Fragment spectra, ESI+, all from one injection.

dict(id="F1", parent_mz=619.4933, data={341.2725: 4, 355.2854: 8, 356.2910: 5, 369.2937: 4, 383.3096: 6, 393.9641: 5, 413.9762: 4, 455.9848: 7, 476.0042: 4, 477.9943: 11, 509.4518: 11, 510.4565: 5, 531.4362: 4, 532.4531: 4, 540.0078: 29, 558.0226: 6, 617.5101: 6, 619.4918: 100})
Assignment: The ion is C36H68NaO6+. This scan alone may not settle the call. tR 12.9 min.

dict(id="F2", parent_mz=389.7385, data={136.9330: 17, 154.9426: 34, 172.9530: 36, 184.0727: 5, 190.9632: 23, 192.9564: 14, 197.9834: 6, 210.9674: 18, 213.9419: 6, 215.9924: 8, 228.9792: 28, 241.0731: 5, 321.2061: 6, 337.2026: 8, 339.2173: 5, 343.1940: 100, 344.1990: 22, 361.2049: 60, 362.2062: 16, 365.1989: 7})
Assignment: Likely inorganic or metal-containing ion. This scan alone may not settle the call. tR 13.2 min.

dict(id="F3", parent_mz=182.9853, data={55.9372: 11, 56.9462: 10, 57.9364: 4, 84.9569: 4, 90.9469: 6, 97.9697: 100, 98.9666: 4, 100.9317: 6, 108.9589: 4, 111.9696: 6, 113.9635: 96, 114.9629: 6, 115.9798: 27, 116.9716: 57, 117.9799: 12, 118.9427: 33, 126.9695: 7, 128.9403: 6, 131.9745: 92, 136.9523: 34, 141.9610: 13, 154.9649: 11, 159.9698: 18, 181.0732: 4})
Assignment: Likely inorganic or metal-containing ion. tR 13.4 min.

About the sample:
Source given for the study: food metagenome
Acquired on: maXis
Preparation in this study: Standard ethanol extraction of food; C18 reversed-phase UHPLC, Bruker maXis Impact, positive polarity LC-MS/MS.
Sample metadata: method: C18 RP-UHPLC, positive polarity, maXis Impact; extract: ethanol; material: food
Data set: GFOP - Food - Plate9 complex
Accession: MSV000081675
